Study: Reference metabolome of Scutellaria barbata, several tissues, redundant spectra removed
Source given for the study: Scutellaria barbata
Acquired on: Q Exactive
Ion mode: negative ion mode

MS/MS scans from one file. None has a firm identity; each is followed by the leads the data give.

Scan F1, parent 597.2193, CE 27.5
m/z 59.0138:197 <C2H3O2-> / 71.0139:57 <C3H3O2-> / 109.0296:188 <C6H5O2-> / 136.0167:292 <C7H4O3-•> / 151.0039:51 / 151.0402:470 <C8H7O3-> / 152.0112:72 / 166.0271:118 <C8H6O4-•> / 181.0508:192 <C9H9O4-> / 267.0663:424 <C16H11O4-> / 282.0899:450 <C17H14O4-•> / 297.1133:1000 <C18H17O4-> / 315.1238:185 <C18H19O5-> / 342.1102:49 / 345.1345:905 <C19H21O6-> / 346.1376:49 / 357.1350:196 <C20H21O6-> / 375.1461:122 <C20H23O7-> / 387.1469:91 / 405.1556:50 <C21H25O8-> / 417.1543:50 / 507.1877:53 <C25H31O11->
ID: Tentatively COc1cc(C2OCC(C(O)c3ccc(OC4OC(CO)C(O)C(O)C4O)c(OC)c3)C2CO)ccc1O or a related isomer (C26H34O12, [M+CH3COO]-). Likely class: Lignan glycosides. (p = 0.51)

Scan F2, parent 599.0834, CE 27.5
m/z 59.0136:39 <C2H3O2-> / 61.9883:123 / 65.0032:43 <C4HO-> / 73.0294:37 <C3H5O2-> / 82.0059:43 / 110.0011:195 / 117.0348:86 <C8H5O-> / 137.0245:50 <C7H5O3-> / 165.9909:297 / 181.0143:267 <C8H5O5-> / 227.0349:127 <C13H7O4-> / 251.0347:75 / 255.0306:201 / 279.0302:111 / 280.0370:42 / 295.0246:42 / 297.0407:138 <C16H9O6-> / 417.0618:730 <C23H13O8-> / 418.0650:53 / 443.0412:94 / 584.0626:91 <C30H16O13-•> / 599.0832:1000 <C31H19O13- (precursor)>
ID: Best ion formula, uncertain: C31H19O13-. (p = 0.84)

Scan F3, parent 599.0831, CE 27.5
m/z 110.0012:71 / 111.0088:29 <C5H3O3-> / 117.0345:29 <C8H5O-> / 136.9882:29 / 139.0039:39 / 165.9911:84 / 181.0145:29 <C8H5O5-> / 192.0062:34 / 226.0271:31 / 227.0359:41 <C13H7O4-> / 230.0218:32 / 238.0278:54 / 255.0300:87 / 256.0377:60 <C14H8O5-•> / 350.0425:37 <C19H10O7-•> / 366.0388:38 <C19H10O8-•> / 394.0320:34 / 417.0621:90 <C23H13O8-> / 422.0285:327 / 437.0512:152 <C22H13O10-> / 584.0607:66 <C30H16O13-•> / 599.0835:1000 <C31H19O13- (precursor)>
ID: Best ion formula, uncertain: C31H19O13-. (p = 0.63)

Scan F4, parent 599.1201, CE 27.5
m/z 65.0033:51 <C4HO-> / 111.0088:53 <C5H3O3-> / 123.0088:54 / 164.9832:46 / 197.0612:55 <C13H9O2-> / 201.0557:82 <C12H9O3-> / 225.0554:41 <C14H9O3-> / 267.0669:50 <C16H11O4-> / 269.0458:102 <C15H9O5-> / 329.0668:1000 <C17H13O7-> / 330.0716:45
ID: Best ion formula, uncertain: C32H23O12-. (p = 0.65)

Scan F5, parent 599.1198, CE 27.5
m/z 95.0141:69 <C5H3O2-> / 123.0090:250 / 125.0248:84 <C6H5O3-> / 131.0502:89 <C9H7O-> / 137.0246:82 <C7H5O3-> / 147.0457:70 <C9H7O2-> / 161.0610:94 <C10H9O2-> / 164.9833:88 / 166.9985:64 / 171.0452:69 <C11H7O2-> / 171.0820:71 <C12H11O-> / 197.0615:77 <C13H9O2-> / 199.0769:130 <C13H11O2-> / 223.0764:100 <C15H11O2-> / 225.0556:96 <C14H9O3-> / 241.0879:130 <C15H13O3-> / 257.0825:75 <C15H13O4-> / 267.0665:343 <C16H11O4-> / 269.0460:182 <C15H9O5-> / 285.0772:119 <C16H13O5-> / 329.0669:1000 <C17H13O7-> / 599.1258:65 <C32H23O12- (precursor)>
ID: Best ion formula, uncertain: C32H23O12-. (p = 0.65)

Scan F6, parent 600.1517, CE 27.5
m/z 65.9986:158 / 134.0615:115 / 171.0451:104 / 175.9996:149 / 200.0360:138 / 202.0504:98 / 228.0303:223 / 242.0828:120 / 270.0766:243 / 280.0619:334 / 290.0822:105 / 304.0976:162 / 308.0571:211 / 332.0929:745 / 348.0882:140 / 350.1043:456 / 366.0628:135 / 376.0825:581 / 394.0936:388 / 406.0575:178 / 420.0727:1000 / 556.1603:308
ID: Candidate ion formulas, none certain: C32H26NO11- 0.72. Top candidate: [M-H]- of C32H27NO11. Under C32H26NO11-: main product ions: 556.1603 C31H26NO9-, 420.0727 C22H14NO8-, 406.0575 C21H12NO8-, 394.0936 C21H16NO7-, 376.0825 C21H14NO6-, 366.0628 C19H12NO7-, 350.1043 C20H16NO5-, 348.0882 C20H14NO5-, 332.0929 C20H14NO4-, 308.0571 C17H10NO5-, 304.0976 C19H14NO3-, 290.0822 C18H12NO3-, 280.0619 C16H10NO4-, 270.0766 C15H12NO4-, 242.0828 C14H12NO3-, 202.0504 C11H8NO3-, 200.0360 C11H6NO3-, 171.0451 C11H7O2-, 134.0615 C8H8NO-, 65.9986 C3NO-. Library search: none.

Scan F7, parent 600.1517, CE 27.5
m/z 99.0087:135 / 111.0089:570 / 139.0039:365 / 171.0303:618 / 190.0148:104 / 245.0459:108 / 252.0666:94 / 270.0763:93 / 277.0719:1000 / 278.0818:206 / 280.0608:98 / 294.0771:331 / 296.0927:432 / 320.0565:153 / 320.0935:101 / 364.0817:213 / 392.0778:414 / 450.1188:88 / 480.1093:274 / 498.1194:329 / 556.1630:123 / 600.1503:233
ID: Losses from the precursor: CO2 to 556.1630. Candidate ion formulas, none certain: C32H26NO11- 0.75. Top candidate: [M-H]- of C32H27NO11. Under C32H26NO11-: peaks explained: 556.1630 C31H26NO9-, 498.1194 C28H20NO8-, 480.1093 C28H18NO7-, 450.1188 C24H20NO8-, 392.0778 C21H14NO7-, 320.0935 C19H14NO4-, 320.0565 C18H10NO5-, 296.0927 C17H14NO4-, 294.0771 C17H12NO4-, 278.0818 C17H12NO3-, 277.0719 C14H13O6-, 252.0666 C15H10NO3-, 245.0459 C13H9O5-, 171.0303 C7H7O5-, 111.0089 C5H3O3-, 99.0087 C4H3O3-. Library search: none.

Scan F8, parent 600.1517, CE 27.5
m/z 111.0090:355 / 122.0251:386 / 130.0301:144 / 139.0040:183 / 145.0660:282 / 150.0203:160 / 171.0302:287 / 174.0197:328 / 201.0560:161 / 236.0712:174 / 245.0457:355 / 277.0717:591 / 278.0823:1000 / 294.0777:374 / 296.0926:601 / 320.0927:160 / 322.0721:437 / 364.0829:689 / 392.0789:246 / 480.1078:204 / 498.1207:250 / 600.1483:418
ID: Candidate ion formulas, none certain: C32H26NO11- 0.72. Top candidate: [M-H]- of C32H27NO11. Under C32H26NO11-: assigned ions: 498.1207 C28H20NO8-, 480.1078 C28H18NO7-, 392.0789 C21H14NO7-, 364.0829 C20H14NO6-, 322.0721 C18H12NO5-, 320.0927 C19H14NO4-, 296.0926 C17H14NO4-, 294.0777 C17H12NO4-, 278.0823 C17H12NO3-, 277.0717 C14H13O6-, 245.0457 C13H9O5-, 236.0712 C15H10NO2-, 201.0560 C12H9O3-, 171.0302 C7H7O5-, 150.0203 C7H4NO3-, 145.0660 C10H9O-, 122.0251 C6H4NO2-, 111.0090 C5H3O3-. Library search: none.

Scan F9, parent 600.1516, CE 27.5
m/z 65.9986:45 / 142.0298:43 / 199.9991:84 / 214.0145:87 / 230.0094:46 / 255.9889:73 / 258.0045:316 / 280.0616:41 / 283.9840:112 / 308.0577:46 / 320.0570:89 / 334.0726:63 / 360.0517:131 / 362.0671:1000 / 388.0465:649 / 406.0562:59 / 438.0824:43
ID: Candidate ion formulas, none certain: C32H26NO11- 0.74. Top candidate: [M-H]- of C32H27NO11. Under C32H26NO11-: fragment formulas: 438.0824 C22H16NO9-, 406.0562 C21H12NO8-, 362.0671 C20H12NO6-, 334.0726 C19H12NO5-, 320.0570 C18H10NO5-, 308.0577 C17H10NO5-, 280.0616 C16H10NO4-, 65.9986 C3NO-. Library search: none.

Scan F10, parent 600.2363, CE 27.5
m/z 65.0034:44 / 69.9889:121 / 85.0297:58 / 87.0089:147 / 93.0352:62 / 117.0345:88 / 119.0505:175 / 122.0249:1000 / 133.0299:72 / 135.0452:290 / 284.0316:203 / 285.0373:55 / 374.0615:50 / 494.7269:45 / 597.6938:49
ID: Fragments with one fitting formula: 93.0352 C6H5O-, 87.0089 C3H3O3-, 85.0297 C4H5O2-. No formula scored well. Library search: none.

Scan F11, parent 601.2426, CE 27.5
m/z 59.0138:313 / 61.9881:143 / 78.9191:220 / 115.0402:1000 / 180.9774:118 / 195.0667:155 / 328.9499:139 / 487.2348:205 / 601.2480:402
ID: Fragments with one fitting formula: 115.0402 C5H7O3-, 59.0138 C2H3O2-. No formula scored well. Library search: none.

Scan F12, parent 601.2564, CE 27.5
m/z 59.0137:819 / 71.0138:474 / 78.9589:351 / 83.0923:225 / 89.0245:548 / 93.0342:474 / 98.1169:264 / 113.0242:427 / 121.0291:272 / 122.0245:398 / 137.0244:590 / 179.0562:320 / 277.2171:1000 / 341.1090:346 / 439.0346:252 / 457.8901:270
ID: Fragments with one fitting formula: 113.0242 C5H5O3-, 89.0245 C3H5O3-, 71.0138 C3H3O2-, 59.0137 C2H3O2-. Commonly read as 113.0242 (hexuronic acid or hexose fragment), 89.0245 (lactate), though other structures fit. No formula scored well. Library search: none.

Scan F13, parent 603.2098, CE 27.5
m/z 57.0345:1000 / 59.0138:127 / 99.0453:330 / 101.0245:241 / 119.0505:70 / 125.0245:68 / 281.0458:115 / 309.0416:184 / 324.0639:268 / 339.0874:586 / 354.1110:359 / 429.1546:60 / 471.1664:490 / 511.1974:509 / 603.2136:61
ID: Candidate ion formulas, none certain: C30H35O13- 0.65; C31H31N4O9- 0.09. Top candidate: [M-H]- of C30H36O13. Under C30H35O13-: fragment formulas: 511.1974 C28H31O9-, 471.1664 C25H27O9-, 429.1546 C23H25O8-, 339.0874 C19H15O6-, 309.0416 C17H9O6-, 281.0458 C16H9O5-, 125.0245 C6H5O3-, 119.0505 C8H7O-, 101.0245 C4H5O3-, 99.0453 C5H7O2-, 59.0138 C2H3O2-, 57.0345 C3H5O-. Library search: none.

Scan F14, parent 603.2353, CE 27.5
m/z 89.0244:574 <C3H5O3-> / 96.9600:973 / 115.0400:440 <C5H7O3-> / 121.0299:625 <C7H5O2-> / 122.0250:1000 <C6H4NO2-> / 122.0332:500 / 135.8295:435 / 152.8573:449 / 370.9705:454
ID: [M+HCOO]- of C32H34N2O7, probably Scutebarbatine A, CC1=CCCC2C1(C)C(OC(=O)c1cccnc1)C(OC(=O)c1cccnc1)C(C)(O)C2(C)C=CC1=CC(=O)OC1. (p = 0.73).
Candidates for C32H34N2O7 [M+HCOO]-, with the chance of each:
  Scutebarbatine A, CC1=CCCC2C1(C)C(OC(=O)c1cccnc1)C(OC(=O)c1cccnc1)C(C)(O)C2(C)C=CC1=CC(=O)OC1 (0.73)
  not listed (0.27)

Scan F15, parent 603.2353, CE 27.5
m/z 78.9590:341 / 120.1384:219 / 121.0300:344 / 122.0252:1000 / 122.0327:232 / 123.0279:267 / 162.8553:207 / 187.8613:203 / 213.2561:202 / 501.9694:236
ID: [M+HCOO]- of C32H34N2O7, probably Scutebarbatine A, CC1=CCCC2C1(C)C(OC(=O)c1cccnc1)C(OC(=O)c1cccnc1)C(C)(O)C2(C)C=CC1=CC(=O)OC1. Some main peaks are unassigned, so the spectrum may be mixed.

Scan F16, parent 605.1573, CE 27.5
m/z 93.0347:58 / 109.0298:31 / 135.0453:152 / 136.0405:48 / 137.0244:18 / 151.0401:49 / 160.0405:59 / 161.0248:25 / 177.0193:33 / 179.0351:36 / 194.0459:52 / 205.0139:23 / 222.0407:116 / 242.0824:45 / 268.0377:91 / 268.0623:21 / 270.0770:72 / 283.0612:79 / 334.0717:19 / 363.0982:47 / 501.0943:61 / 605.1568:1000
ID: Fragments with one fitting formula: 109.0298 C6H5O2-, 93.0347 C6H5O-. Commonly read as 93.0347 (phenolate), though other structures fit. No formula scored well. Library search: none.

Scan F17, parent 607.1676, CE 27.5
m/z 59.0139:52 <C2H3O2-> / 61.9884:49 / 93.0347:563 <C6H5O-> / 137.0246:1000 <C7H5O3->
ID: Best ion formula, uncertain: C28H31O15-. (p = 0.77)

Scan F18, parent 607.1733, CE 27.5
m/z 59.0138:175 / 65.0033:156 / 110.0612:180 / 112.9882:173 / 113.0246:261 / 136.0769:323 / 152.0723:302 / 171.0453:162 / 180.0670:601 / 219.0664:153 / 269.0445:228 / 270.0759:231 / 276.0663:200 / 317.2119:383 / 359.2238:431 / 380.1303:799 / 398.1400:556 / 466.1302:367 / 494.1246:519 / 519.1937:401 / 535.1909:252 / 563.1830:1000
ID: Losses from the precursor: CO2 to 563.1830. Fragments with one fitting formula: 152.0723 C8H10NO2-, 136.0769 C8H10NO-, 113.0246 C5H5O3-, 110.0612 C6H8NO-, 59.0138 C2H3O2-. Commonly read as 113.0246 (hexuronic acid or hexose fragment), though other structures fit. No formula scored well. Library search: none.

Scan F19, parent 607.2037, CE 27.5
m/z 59.0138:1000 <C2H3O2-> / 145.0298:41 <C9H5O2-> / 321.0763:95 <C19H13O5-> / 325.0711:58 <C18H13O6-> / 337.0719:78 <C19H13O6-> / 340.0941:62 / 355.1190:220 <C20H19O6-> / 367.1189:327 <C21H19O6->
ID: C29H35O14-; most likely C27H32O12 as [M+CH3COO]-. No structure assigned. (p = 0.73).
Candidates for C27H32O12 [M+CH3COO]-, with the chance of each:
  COc1cc(C2Oc3c(OC)cc(C=CC=O)cc3C2COC2OC(CO)C(O)C(O)C2O)cc(OC)c1O (0.16)
  not listed (0.84)

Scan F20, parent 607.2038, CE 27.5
m/z 59.0138:63 <C2H3O2-> / 71.0137:55 <C3H3O2-> / 121.0299:49 <C7H5O2-> / 159.0456:69 <C10H7O2-> / 160.0529:241 <C10H8O2-•> / 161.0609:76 <C10H9O2-> / 175.0772:198 <C11H11O2-> / 177.0559:51 <C10H9O3-> / 178.0633:111 <C10H10O3-•> / 192.0789:71 / 209.1178:174 <C12H17O3-> / 303.0515:44 <C15H11O7-> / 329.1396:1000 <C19H21O5-> / 330.1443:44
ID: C29H35O14-; most likely C29H36O14 as [M-H]-. No structure assigned. (p = 0.84).
Candidates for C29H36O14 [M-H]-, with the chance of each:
  COc1cc(C2OCC(Cc3ccc(OC4OC(COC(=O)CC(=O)O)C(O)C(O)C4O)c(OC)c3)C2CO)ccc1O (in silico) (0.07)
  COc1cc(CC2COC(c3ccc(OC4OC(COC(=O)CC(=O)O)C(O)C(O)C4O)c(OC)c3)C2CO)ccc1O (in silico) (0.04)
  not listed (0.89)

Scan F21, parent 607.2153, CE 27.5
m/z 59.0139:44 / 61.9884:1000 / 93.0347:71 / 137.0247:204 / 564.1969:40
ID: Fragments with one fitting formula: 93.0347 C6H5O-. Candidate ion formulas, none certain: C28H35N2O13- 0.27. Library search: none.

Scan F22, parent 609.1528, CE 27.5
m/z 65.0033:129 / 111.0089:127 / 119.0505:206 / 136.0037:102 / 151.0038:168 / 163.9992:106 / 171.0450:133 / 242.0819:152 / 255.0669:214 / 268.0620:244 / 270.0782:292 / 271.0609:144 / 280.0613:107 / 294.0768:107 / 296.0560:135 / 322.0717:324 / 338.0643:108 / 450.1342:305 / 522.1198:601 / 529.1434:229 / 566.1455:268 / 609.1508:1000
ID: Fragments with one fitting formula: 111.0089 C5H3O3-. No formula scored well. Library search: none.
